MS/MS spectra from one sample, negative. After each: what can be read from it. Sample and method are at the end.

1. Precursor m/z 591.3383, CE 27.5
[[59.0138,22.3] "C2H3O2-", [61.9883,22.7], [69.9433,3.2], [71.0138,20.6] "C3H3O2-", [72.9931,1.5] "C2HO3-", [73.0294,9.7] "C3H5O2-", [75.0087,6.5] "C2H3O3-", [78.9591,7.9], [83.0137,1.2] "C4H3O2-", [85.0294,3.0] "C4H5O2-", [87.0087,4.9] "C3H3O3-", [89.0244,19.7] "C3H5O3-", [96.9696,1.3], [99.0088,22.4] "C4H3O3-", [101.0243,9.7] "C4H5O3-", [113.0244,2.6] "C5H5O3-", [119.0348,1.8] "C4H7O4-", [125.0244,1.6] "C6H5O3-", [131.0351,2.7] "C5H7O4-", [137.0242,1.0] "C7H5O3-", [149.0452,1.1] "C5H9O5-", [152.9957,4.3], [183.1386,1.7] "C11H19O2-", [191.0561,4.2] "C7H11O6-", [211.1336,5.6] "C12H19O3-", [249.0614,1.9] "C9H13O8-", [275.2018,2.0] "C18H27O2-", [279.2334,6.8] "C18H31O2-", [297.2439,2.7] "C18H33O3-", [459.2953,4.4], [591.3388,100.0] "C29H51O12- (precursor)"]
Annotation: Composition C29H51O12-; not identified further. Confidence 1.00.

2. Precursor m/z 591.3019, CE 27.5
[[59.0138,90.8] "C2H3O2-", [61.9882,8.5], [71.0138,77.8] "C3H3O2-", [72.9933,6.4] "C2HO3-", [73.0293,11.7] "C3H5O2-", [83.0138,6.5] "C4H3O2-", [85.0294,17.2] "C4H5O2-", [87.0086,5.8] "C3H3O3-", [89.0244,70.6] "C3H5O3-", [99.0088,6.1] "C4H3O3-", [101.0244,42.5] "C4H5O3-", [111.0087,5.4] "C5H3O3-", [113.0244,17.8] "C5H5O3-", [119.0349,7.5] "C4H7O4-", [125.0246,6.7] "C6H5O3-", [131.0350,23.9] "C5H7O4-", [135.0453,6.9] "C8H7O2-", [149.0455,31.0] "C5H9O5-", [161.0453,9.2] "C6H9O5-", [179.0558,4.0] "C6H11O6-", [191.0561,17.8] "C7H11O6-", [233.0665,4.3] "C9H13O7-", [399.2379,25.7], [531.2817,100.0] "C26H43O11- (C2H4O2 lost)", [532.2847,10.6]]
Annotation: Ion C28H47O13-, likely [M+CH3COO]- of C26H44O11; structure open. Confidence 0.77.

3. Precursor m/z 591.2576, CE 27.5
[[59.0138,7.0] "C2H3O2-", [61.9883,5.6], [71.0139,5.9] "C3H3O2-", [78.9590,100.0] "O3P-", [83.0503,8.3] "C5H7O-", [89.0245,5.1] "C3H5O3-", [96.9696,8.6] "H2O4P-", [152.9958,56.8] "C3H6O5P-", [163.1126,5.5] "C11H15O-", [191.0562,9.6] "C7H11O6-", [209.1181,89.3] "C12H17O3-", [227.1288,13.1] "C12H19O4-", [363.1211,41.5] "C15H24O8P-", [381.1318,12.3] "C15H26O9P-", [531.2818,6.5], [591.2569,46.6] "C27H44O12P- (precursor)"]
Annotation: Tentative composition C27H44O12P-. Confidence 0.51.

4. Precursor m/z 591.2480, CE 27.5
[[59.0138,3.3] "C2H3O2-", [61.9883,2.5], [71.0138,8.1] "C3H3O2-", [78.9590,3.1], [78.9858,4.2] "CH3O2S-", [79.9574,10.6], [80.9652,57.8] "HO3S-", [85.0295,3.8] "C4H5O2-", [87.0090,2.6] "C3H3O3-", [89.0245,2.5] "C3H5O3-", [94.9808,13.3] "CH3O3S-", [101.0246,3.9] "C4H5O3-", [106.9809,2.5] "C2H3O3S-", [122.9760,4.8] "C2H3O4S-", [125.0244,3.4] "C6H5O3-", [134.9759,3.8] "C3H3O4S-", [148.9914,4.5] "C4H5O4S-", [152.9861,5.2] "C3H5O5S-", [164.9863,9.5] "C4H5O5S-", [191.0562,6.9] "C7H11O6-", [206.9965,3.3] "C6H7O6S-", [225.0073,17.0] "C6H9O7S-", [299.0447,2.6] "C9H15O9S-", [591.2477,100.0] "C27H43O12S- (precursor)"]
Annotation: Ion C27H43O12S-, likely [M-H]- of C27H44O12S; structure open. Confidence 0.77.

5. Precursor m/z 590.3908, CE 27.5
[[58.0060,4.7], [59.0138,100.0] "C2H3O2-", [61.9882,5.1], [71.0138,64.0] "C3H3O2-", [72.9931,8.4] "C2HO3-", [85.0294,14.2] "C4H5O2-", [89.0244,82.1] "C3H5O3-", [95.0141,6.2] "C5H3O2-", [101.0244,46.4] "C4H5O3-", [113.0244,24.1] "C5H5O3-", [119.0350,40.5] "C4H7O4-", [126.0925,7.9] "C7H12NO-", [131.0347,4.2] "C5H7O4-", [143.0349,6.0] "C6H7O4-", [161.0455,7.3] "C6H9O5-", [179.0558,15.7] "C6H11O6-", [225.2222,14.3] "C15H29O-", [271.2272,8.4], [296.2592,4.5] "C18H34NO2-", [392.3173,4.1] "C24H42NO3-", [410.3275,48.1] "C24H44NO4-", [411.3291,4.8], [428.3375,21.3] "C24H46NO5-", [590.3910,79.5] "C30H56NO10- (precursor)"]
Annotation: Likely the lipid HexCer 24:1;O4 (C30H57NO10, [M-H]-). Confidence 0.81.

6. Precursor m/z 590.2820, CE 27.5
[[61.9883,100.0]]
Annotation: Candidate ion formulas, none certain: C27H44NO13- (93% of fragment height).

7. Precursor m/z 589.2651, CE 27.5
[[61.9883,7.5], [95.0139,3.0] "C5H3O2-", [108.0217,73.0] "C6H4O2-•", [109.0296,43.1] "C6H5O2-", [143.1075,3.1] "C8H15O2-", [152.0115,58.5] "C7H4O4-•", [153.0194,20.4] "C7H5O4-", [291.1965,5.6] "C18H27O3-", [589.2650,100.0] "C31H41O11- (precursor)"]
Annotation: Tentative composition C31H41O11-. Confidence 0.59.

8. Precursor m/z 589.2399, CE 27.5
[[59.0138,100.0] "C2H3O2-", [71.0138,54.8] "C3H3O2-", [85.0296,12.0] "C4H5O2-", [89.0244,74.1] "C3H5O3-", [101.0244,28.6] "C4H5O3-", [113.0244,22.8] "C5H5O3-", [119.0349,28.8] "C4H7O4-", [131.0349,4.2] "C5H7O4-", [143.0343,4.4] "C6H7O4-", [151.0034,5.8], [156.0815,4.5] "C11H10N-", [161.0455,8.5] "C6H9O5-", [169.0770,6.5] "C11H9N2-", [179.0562,18.8] "C6H11O6-", [191.0560,11.5] "C7H11O6-", [349.1536,5.5], [413.0878,12.2] "C21H17O9-", [497.1934,5.4] "C26H29N2O8- (C3H8O3 lost)"]
Annotation: Tentative composition C29H37N2O11-. Confidence 0.79.

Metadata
Study organism: Nyssa sinensis
Instrument: Q Exactive
Study: Reference metabolome of Nyssa sinensis, several tissues, redundant spectra removed
